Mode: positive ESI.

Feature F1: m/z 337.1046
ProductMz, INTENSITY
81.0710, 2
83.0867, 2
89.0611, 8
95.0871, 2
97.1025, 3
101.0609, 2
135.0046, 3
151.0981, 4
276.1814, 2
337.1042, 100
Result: Tentative composition C18H18NaO5+. A better scan would help confirm this. RT = 450 s

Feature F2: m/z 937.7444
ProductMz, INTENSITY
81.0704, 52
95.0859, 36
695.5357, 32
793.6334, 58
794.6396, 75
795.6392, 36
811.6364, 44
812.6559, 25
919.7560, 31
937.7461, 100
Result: The ion is C57H102NaO8+. A better scan would help confirm this. RT = 458 s

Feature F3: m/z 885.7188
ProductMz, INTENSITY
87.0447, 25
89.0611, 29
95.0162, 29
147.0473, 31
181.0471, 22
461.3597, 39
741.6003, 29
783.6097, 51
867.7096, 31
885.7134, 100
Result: Mass differences fit H2O to 867.7096. Tentative composition C53H98NaO8+. This ion alone may not settle the call. RT = 446 s

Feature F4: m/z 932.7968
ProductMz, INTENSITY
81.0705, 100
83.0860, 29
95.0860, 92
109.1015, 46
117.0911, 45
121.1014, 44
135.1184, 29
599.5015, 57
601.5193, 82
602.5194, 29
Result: Fragment formulas: 601.5193 C39H69O4+, 599.5015 C39H67O4+, 117.0911 C6H13O2+, 109.1015 C8H13+, 95.0860 C7H11+, 81.0705 C6H9+. Tentative composition C57H106NO8+. Confidence 0.56. RT = 445 s

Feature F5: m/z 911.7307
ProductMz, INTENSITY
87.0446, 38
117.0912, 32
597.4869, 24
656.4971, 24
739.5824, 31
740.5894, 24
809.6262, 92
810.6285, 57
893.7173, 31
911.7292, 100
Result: Tentative composition C55H100NaO8+. RT = 458 s

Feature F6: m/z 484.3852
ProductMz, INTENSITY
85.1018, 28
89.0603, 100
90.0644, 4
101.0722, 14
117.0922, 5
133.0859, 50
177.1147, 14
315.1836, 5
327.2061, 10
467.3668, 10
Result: By mass alone: 89.0603 C4H9O2+, 85.1018 C6H13+. Possible markers: 89.0603 (polyethylene glycol unit). RT = 438 s

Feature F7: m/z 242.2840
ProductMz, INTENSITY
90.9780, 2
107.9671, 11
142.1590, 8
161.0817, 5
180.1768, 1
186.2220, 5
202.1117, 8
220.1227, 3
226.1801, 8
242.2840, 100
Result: Mass differences fit C4H8 to 186.2220. The ion is C16H36N+. RT = 439 s

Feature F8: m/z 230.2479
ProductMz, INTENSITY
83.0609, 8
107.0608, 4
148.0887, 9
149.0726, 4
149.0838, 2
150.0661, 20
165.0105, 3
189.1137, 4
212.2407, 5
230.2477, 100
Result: Tentative composition C14H32NO+. A better scan would help confirm this. RT = 442 s

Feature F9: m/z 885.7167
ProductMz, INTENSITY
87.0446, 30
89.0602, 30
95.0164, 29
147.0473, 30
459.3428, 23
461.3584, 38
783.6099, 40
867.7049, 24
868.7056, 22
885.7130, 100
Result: Mass differences fit H2O to 867.7049. By mass alone: 89.0602 C4H9O2+, 87.0446 C4H7O2+. Possible markers: 89.0602 (polyethylene glycol unit). RT = 440 s

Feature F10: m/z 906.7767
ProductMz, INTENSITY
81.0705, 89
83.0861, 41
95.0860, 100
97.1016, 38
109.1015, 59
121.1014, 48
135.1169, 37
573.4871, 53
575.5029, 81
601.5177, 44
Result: Tentative composition C55H104NO8+. Confidence 0.54. RT = 447 s

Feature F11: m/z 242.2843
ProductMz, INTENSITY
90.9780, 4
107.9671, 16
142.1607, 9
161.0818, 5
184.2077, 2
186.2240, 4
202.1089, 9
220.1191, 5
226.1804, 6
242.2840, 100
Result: The ion is C16H36N+. RT = 452 s

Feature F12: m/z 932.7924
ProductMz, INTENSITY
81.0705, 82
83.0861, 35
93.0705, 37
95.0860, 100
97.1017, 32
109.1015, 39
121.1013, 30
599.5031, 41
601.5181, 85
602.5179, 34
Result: Assigned ions: 601.5181 C39H69O4+, 95.0860 C7H11+. Tentative composition C57H106NO8+. Confidence 0.56. RT = 457 s

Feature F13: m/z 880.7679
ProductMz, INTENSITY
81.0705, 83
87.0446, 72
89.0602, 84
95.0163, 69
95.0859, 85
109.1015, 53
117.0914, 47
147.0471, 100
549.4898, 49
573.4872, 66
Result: By mass alone: 109.1015 C8H13+, 95.0859 C7H11+, 89.0602 C4H9O2+, 87.0446 C4H7O2+, 81.0705 C6H9+. Possible markers: 89.0602 (polyethylene glycol unit). RT = 444 s

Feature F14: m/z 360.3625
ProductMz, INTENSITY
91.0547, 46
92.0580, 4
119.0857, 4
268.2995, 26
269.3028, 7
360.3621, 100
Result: Likely Cetalkonium, CCCCCCCCCCCCCCCC[N+](C)(C)Cc1ccccc1 or a close isomer (C25H46N, [M]+). Class: Benzene and substituted derivatives. Confidence 0.80. RT = 455 s.
Possible structures for C25H46N [M]+ (probability): Cetalkonium, CCCCCCCCCCCCCCCC[N+](C)(C)Cc1ccccc1: 80% | something else: 20%

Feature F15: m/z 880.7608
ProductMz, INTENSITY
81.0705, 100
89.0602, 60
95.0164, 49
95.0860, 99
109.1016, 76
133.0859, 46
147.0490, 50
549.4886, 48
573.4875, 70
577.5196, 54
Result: Fragments: 95.0860 C7H11+, 81.0705 C6H9+. Tentative composition C53H102NO8+. Confidence 0.86. RT = 456 s

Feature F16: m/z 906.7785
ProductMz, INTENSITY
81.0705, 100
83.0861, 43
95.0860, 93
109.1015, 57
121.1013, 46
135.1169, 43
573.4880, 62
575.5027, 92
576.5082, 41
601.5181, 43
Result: Tentative composition C55H104NO8+. Confidence 0.54. RT = 459 s

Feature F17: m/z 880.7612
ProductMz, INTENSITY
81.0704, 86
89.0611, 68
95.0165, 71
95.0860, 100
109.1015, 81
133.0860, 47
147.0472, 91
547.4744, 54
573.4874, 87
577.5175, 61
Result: Tentative composition C53H102NO8+. Confidence 0.86. RT = 450 s

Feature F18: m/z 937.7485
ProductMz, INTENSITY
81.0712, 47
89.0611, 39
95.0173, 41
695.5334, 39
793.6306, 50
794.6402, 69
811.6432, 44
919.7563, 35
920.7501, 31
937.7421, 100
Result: The ion is C57H102NaO8+. A better scan would help confirm this. RT = 446 s

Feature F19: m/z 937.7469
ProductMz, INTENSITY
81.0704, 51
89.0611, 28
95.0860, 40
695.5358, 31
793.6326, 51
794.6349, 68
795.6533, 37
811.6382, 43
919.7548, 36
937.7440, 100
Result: The ion is C57H102NaO8+. A better scan would help confirm this. RT = 452 s

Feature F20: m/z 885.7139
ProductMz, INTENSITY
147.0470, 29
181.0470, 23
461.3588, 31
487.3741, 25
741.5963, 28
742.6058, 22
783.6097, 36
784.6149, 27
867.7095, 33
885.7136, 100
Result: Tentative composition C53H98NaO8+. This ion alone may not settle the call. RT = 452 s

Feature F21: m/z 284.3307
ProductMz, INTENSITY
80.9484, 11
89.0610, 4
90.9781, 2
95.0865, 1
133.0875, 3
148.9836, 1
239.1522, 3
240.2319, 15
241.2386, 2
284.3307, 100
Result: Reads as inorganic or metal-containing ion. A better scan would help confirm this. Confidence 0.78. RT = 454 s

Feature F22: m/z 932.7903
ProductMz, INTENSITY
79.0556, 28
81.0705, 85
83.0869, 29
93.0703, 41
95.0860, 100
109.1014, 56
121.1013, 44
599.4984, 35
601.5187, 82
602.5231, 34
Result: Tentative composition C57H106NO8+. This ion alone may not settle the call. Confidence 0.88. RT = 451 s

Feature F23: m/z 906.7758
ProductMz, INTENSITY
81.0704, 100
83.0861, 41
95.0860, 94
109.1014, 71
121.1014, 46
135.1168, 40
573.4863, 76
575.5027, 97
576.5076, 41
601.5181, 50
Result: Tentative composition C55H104NO8+. Confidence 0.54. RT = 453 s

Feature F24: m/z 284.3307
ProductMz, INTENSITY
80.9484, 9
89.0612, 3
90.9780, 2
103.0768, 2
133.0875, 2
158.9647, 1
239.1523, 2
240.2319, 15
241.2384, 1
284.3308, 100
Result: Tentative composition C19H42N+. The call may need more than this one scan. RT = 440 s

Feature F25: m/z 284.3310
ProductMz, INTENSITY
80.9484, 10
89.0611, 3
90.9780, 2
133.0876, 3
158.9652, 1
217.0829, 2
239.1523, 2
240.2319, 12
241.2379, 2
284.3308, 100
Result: Tentative composition C19H42N+. The call may need more than this one scan. RT = 448 s

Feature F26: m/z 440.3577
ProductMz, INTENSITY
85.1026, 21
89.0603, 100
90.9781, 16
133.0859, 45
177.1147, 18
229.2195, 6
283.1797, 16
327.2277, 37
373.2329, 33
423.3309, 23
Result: Mass differences fit NH3 to 423.3309. C22H50NO7+; most likely C22H46O7 as [M+NH4]+. No structure assigned. Class: Organooxygen compounds. Confidence 0.85. RT = 454 s.
Possible structures for C22H46O7 [M+NH4]+ (probability): CCCCCCCCCCOCCOCCOCCOCCOCCOCCO: 32% | CC(C)CCCCCCCOCCOCCOCCOCCOCCOCCO: 4% | something else: 64%

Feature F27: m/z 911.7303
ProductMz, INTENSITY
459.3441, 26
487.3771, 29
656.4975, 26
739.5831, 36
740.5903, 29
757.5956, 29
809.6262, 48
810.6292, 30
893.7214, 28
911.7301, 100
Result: Mass differences fit H2O to 893.7214. Tentative composition C55H100NaO8+. RT = 446 s

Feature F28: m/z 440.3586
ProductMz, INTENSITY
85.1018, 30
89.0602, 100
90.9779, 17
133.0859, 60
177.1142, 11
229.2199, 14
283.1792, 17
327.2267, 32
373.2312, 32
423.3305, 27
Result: Main product ions: 423.3305 C22H47O7+, 89.0602 C4H9O2+, 85.1018 C6H13+. C22H50NO7+; most likely C22H46O7 as [M+NH4]+. No structure assigned. Class: Organooxygen compounds. Confidence 0.86. RT = 445 s.
Possible structures for C22H46O7 [M+NH4]+ (probability): CCCCCCCCCCOCCOCCOCCOCCOCCOCCO: 32% | CC(C)CCCCCCCOCCOCCOCCOCCOCCOCCO: 4% | something else: 64%

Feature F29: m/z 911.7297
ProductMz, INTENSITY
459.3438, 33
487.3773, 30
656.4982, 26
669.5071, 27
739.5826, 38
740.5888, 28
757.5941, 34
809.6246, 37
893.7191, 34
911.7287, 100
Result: Mass differences fit H2O to 893.7191. Tentative composition C55H100NaO8+. RT = 439 s

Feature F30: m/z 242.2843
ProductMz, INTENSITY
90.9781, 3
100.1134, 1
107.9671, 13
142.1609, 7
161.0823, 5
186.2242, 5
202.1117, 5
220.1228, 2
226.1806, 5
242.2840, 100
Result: The ion is C16H36N+. RT = 445 s

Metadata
Source given for the study: environmental samples
MS platform: Q-Exactive
Preparation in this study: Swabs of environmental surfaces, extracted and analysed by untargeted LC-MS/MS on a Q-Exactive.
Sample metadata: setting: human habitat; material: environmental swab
Study: MS Human Habitat Group 2
